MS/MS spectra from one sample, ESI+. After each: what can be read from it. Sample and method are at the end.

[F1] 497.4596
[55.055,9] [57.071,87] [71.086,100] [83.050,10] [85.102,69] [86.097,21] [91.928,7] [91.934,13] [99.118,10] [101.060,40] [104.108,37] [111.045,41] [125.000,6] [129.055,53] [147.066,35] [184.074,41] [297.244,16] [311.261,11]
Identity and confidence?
By mass alone: 104.108 C5H14NO+, 99.118 C7H15+, 86.097 C5H12N+, 85.102 C6H13+, 71.086 C5H11+, 57.071 C4H9+, 55.055 C4H7+. No formula scored well. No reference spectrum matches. RT = 742 s

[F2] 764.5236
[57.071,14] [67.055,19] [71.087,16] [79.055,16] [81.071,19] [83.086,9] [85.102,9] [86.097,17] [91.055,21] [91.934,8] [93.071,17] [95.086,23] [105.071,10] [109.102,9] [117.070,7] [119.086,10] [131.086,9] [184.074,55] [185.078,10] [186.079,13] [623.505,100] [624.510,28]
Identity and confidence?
Ion formula C43H75NO8P+; adduct and structure open. Likely class: Glycerophospholipids. RT = 743 s.
Annotated peaks: m/z 131.086 C10H11+; m/z 119.086 C9H11+; m/z 117.070 C9H9+; m/z 109.102 C8H13+; m/z 105.071 C8H9+; m/z 95.086 C7H11+; m/z 93.071 C7H9+; m/z 91.055 C7H7+; m/z 86.097 C5H12N+; m/z 85.102 C6H13+; m/z 83.086 C6H11+; m/z 81.071 C6H9+; m/z 79.055 C6H7+; m/z 71.087 C5H11+; m/z 67.055 C5H7+; m/z 57.071 C4H9+

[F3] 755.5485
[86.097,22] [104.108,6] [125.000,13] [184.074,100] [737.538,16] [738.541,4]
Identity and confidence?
Neutral losses: H2O to 737.538. By mass alone: 104.108 C5H14NO+, 86.097 C5H12N+. No formula scored well. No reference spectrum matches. RT = 748 s

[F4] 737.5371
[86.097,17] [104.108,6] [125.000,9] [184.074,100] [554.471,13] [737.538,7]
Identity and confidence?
By mass alone: 104.108 C5H14NO+, 86.097 C5H12N+. No formula scored well. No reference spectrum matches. RT = 750 s

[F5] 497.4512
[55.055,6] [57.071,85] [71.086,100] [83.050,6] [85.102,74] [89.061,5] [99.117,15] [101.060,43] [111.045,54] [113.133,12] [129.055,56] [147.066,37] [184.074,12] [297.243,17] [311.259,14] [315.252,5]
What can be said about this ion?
By mass alone: 113.133 C8H17+, 99.117 C7H15+, 85.102 C6H13+, 71.086 C5H11+, 57.071 C4H9+, 55.055 C4H7+. No formula scored well. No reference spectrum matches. RT = 751 s

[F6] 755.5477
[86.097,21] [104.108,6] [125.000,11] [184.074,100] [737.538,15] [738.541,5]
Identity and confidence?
Neutral losses: H2O to 737.538. By mass alone: 104.108 C5H14NO+, 86.097 C5H12N+. No formula scored well. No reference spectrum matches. RT = 757 s

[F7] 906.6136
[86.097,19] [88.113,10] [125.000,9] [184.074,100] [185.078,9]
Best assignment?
Ion formula probably C51H87NO10P+. The selected precursor is its M+2 isotope peak. RT = 759 s

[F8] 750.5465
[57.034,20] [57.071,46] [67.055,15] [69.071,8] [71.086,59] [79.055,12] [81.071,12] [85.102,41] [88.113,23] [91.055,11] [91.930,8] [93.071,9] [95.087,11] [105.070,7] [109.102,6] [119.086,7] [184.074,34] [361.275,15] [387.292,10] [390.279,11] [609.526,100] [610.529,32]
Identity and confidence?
Ion formula C43H77NO7P+; adduct and structure open. RT = 764 s.
Annotated peaks: m/z 387.292 C25H39O3+; m/z 361.275 C23H37O3+; m/z 119.086 C9H11+; m/z 109.102 C8H13+; m/z 105.070 C8H9+; m/z 95.087 C7H11+; m/z 93.071 C7H9+; m/z 91.055 C7H7+; m/z 88.113 C5H14N+; m/z 85.102 C6H13+; m/z 81.071 C6H9+; m/z 79.055 C6H7+; m/z 71.086 C5H11+; m/z 69.071 C5H9+; m/z 67.055 C5H7+; m/z 57.071 C4H9+; m/z 57.034 C3H5O+

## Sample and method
Organism: Homo sapiens
Instrument: Q-Exactive
Preparation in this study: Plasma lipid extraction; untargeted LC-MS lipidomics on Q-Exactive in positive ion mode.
Material: plasma
Method: positive mode LC-MS, Q-Exactive
Clinical group: normal control
Project: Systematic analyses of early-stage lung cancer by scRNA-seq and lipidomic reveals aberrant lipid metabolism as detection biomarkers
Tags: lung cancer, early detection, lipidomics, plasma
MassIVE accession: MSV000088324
